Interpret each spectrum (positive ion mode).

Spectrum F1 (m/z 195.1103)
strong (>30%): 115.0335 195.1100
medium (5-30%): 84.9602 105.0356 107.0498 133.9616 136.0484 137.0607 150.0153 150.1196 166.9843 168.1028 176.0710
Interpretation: Composition C8H16N2NaO2+; not identified further. This ion alone may not settle the call. Retention time: 94 s.

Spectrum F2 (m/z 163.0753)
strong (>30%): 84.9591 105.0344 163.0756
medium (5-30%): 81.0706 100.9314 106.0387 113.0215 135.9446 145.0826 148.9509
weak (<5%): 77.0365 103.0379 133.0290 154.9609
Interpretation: Ion formula probably C10H11O2+. A better scan would help confirm this. Some main peaks are unassigned, so the spectrum may be mixed. Retention time: 96 s.

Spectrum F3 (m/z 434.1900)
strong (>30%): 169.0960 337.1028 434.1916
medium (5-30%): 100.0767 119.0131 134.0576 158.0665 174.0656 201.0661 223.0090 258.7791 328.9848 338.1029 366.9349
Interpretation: Not annotated. Retention time: 87 s.

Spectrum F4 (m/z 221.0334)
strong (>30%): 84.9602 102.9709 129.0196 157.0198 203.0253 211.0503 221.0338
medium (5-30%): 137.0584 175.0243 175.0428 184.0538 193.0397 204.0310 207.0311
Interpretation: Not annotated. Retention time: 99 s.

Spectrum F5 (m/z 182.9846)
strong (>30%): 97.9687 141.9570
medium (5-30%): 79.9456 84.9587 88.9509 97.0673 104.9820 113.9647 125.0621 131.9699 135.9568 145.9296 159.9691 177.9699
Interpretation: Likely inorganic or metal-containing ion. Retention time: 107 s.

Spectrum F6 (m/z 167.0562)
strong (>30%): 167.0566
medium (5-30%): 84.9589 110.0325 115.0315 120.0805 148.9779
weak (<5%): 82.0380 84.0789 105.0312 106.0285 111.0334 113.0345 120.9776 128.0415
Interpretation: Ion formula probably C6H7N4O2+. Retention time: 98 s.

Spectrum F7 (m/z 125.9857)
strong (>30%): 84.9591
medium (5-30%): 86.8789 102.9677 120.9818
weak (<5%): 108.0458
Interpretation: Probably not a sample metabolite as such: calcium adduct ion, CaC3H4NO2+. Retention time: 93 s.

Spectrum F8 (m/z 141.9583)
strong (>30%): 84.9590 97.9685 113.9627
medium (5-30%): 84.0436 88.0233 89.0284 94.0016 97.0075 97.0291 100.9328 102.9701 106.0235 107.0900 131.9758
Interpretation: Likely inorganic or metal-containing ion. Retention time: 96 s.

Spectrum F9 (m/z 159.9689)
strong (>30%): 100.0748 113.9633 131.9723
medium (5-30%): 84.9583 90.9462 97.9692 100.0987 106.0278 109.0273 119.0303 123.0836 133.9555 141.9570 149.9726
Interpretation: Likely inorganic or metal-containing ion. A better scan would help confirm this. Retention time: 98 s.

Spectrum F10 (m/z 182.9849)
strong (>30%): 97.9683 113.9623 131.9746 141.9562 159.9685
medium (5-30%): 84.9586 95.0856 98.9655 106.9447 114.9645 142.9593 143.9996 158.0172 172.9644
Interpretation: Likely inorganic or metal-containing ion. Retention time: 108 s.

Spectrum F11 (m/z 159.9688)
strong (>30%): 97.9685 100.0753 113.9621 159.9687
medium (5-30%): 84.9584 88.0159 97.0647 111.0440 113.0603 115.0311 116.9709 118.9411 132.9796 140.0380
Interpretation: Likely inorganic or metal-containing ion. A better scan would help confirm this. Retention time: 99 s.

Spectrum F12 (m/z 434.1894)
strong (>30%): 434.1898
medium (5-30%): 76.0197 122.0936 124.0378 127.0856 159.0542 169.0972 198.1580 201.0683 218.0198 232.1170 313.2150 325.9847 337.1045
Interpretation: [M+H]+ of C25H27N3O2S; best candidate, uncertain: Brexpiprazole, O=c1ccc2ccc(OCCCCN3CCN(c4cccc5sccc45)CC3)cc2[nH]1. Retention time: 92 s.

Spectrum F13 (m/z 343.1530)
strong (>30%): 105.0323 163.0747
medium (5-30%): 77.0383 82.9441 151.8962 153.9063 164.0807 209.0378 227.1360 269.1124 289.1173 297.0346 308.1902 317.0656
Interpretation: [M+H]+ of C20H22O5; a weak lead is Di(propylene glycol) dibenzoate, CC(COCC(C)OC(=O)c1ccccc1)OC(=O)c1ccccc1 or something close to it. A better scan would help confirm this. Retention time: 84 s.
Chance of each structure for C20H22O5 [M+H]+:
  Di(propylene glycol) dibenzoate, CC(COCC(C)OC(=O)c1ccccc1)OC(=O)c1ccccc1, p=39%
  2-(2-benzoyloxypropoxy)propyl benzoate, CC(COC(=O)c1ccccc1)OCC(C)OC(=O)c1ccccc1, p=14%
  3-(3-benzoyloxypropoxy)propyl benzoate, O=C(OCCCOCCCOC(=O)c1ccccc1)c1ccccc1, p=6%
  none of these, p=41%
Fragment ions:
  163.0747: C10H11O2+ (C10H12O3 lost)
  105.0323: C7H5O+
  77.0383: C6H5+

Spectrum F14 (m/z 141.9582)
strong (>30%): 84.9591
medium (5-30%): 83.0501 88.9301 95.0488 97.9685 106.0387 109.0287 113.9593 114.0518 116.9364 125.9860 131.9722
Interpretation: Likely inorganic or metal-containing ion. Retention time: 84 s.

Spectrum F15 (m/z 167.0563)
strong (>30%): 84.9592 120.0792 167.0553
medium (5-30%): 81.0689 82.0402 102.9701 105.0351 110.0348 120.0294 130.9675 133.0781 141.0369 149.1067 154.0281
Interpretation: Ion formula probably C6H7N4O2+. Retention time: 83 s.

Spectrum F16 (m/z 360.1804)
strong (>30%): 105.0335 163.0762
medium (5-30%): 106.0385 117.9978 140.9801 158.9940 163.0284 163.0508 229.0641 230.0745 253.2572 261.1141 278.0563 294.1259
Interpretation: C20H26NO5+; most likely C20H25NO5 as [M+H]+. No structure assigned. Retention time: 90 s.

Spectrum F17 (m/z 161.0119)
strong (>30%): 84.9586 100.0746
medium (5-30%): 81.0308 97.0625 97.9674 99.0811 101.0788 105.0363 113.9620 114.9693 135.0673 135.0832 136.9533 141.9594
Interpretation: Likely inorganic or metal-containing ion. Retention time: 106 s.

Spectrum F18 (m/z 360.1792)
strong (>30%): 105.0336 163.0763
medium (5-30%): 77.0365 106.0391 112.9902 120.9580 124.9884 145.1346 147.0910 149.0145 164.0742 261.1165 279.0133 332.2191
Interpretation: Ion formula probably C20H26NO5+. A better scan would help confirm this. Retention time: 92 s.

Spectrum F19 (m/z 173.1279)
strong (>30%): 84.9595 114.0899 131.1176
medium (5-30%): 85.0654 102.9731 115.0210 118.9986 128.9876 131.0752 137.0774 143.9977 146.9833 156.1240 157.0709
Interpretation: Mass differences fit C2H2O to 131.1176. By mass alone: 156.1240 C6H14N5+, 131.1176 C6H15N2O+. Retention time: 112 s.

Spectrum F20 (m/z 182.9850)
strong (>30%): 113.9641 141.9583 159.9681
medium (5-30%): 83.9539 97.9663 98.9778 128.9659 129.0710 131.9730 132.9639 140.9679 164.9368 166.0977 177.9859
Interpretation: Likely inorganic or metal-containing ion. Retention time: 107 s.

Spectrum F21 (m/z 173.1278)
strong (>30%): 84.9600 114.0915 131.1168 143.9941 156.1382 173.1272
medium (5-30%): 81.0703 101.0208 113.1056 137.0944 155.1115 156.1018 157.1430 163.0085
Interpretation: Mass differences fit NH3 to 156.1018, C2H2O to 131.1168, C2H4O2 to 113.1056. By mass alone: 156.1018 C8H14NO2+, 114.0915 C6H12NO+. Retention time: 110 s.

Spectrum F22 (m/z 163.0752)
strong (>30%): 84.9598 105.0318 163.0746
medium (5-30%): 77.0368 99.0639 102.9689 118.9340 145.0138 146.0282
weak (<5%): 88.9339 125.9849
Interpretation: Ion formula probably C10H11O2+. A better scan would help confirm this. Some main peaks are unassigned, so the spectrum may be mixed. Retention time: 98 s.

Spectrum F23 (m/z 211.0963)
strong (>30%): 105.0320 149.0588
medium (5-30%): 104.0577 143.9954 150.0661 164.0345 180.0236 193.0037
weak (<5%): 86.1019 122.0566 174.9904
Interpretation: Likely 2-(2-Hydroxyethoxy)ethyl benzoate, O=C(OCCOCCO)c1ccccc1 (C11H14O4, [M+H]+). A better scan would help confirm this. Retention time: 111 s.
Chance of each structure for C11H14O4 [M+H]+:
  2-(2-Hydroxyethoxy)ethyl benzoate, O=C(OCCOCCO)c1ccccc1, p=77%
  none of these, p=23%
Fragment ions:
  150.0661: C9H10O2+•
  149.0588: C9H9O2+ (*CCOC(=O)c1ccccc1)

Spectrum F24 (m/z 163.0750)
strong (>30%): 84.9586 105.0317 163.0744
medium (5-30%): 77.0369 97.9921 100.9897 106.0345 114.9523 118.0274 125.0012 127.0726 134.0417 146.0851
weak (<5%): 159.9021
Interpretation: Ion formula probably C10H11O2+. A better scan would help confirm this. Some main peaks are unassigned, so the spectrum may be mixed. Retention time: 93 s.

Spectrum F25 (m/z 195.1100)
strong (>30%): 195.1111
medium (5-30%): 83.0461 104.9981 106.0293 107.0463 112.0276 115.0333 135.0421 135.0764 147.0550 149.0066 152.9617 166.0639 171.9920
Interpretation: Ion formula probably C8H16N2NaO2+. This ion alone may not settle the call. Retention time: 96 s.

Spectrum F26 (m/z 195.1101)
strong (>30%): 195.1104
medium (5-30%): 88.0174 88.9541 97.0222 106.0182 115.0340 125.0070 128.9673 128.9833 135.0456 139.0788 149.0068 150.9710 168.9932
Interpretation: Ion formula probably C8H16N2NaO2+. This ion alone may not settle the call. Retention time: 100 s.

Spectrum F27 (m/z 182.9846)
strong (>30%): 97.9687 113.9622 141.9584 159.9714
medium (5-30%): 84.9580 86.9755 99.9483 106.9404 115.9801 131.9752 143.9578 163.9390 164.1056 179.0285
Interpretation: Likely inorganic or metal-containing ion. Retention time: 109 s.

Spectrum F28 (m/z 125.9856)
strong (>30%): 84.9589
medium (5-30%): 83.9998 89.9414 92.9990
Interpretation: Likely inorganic or metal-containing ion. Retention time: 94 s.

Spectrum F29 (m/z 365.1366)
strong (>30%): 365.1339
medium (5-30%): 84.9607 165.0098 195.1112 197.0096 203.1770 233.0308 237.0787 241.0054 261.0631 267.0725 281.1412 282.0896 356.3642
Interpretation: Ion formula probably C20H22NaO5+. This ion alone may not settle the call. Retention time: 94 s.

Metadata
Source: Homo sapiens
Instrument: maXis
Extract: 90% EtOH
Treatment: antibiotic use within <6 months
Clinical group: vaginal birth
Material: stool
Study: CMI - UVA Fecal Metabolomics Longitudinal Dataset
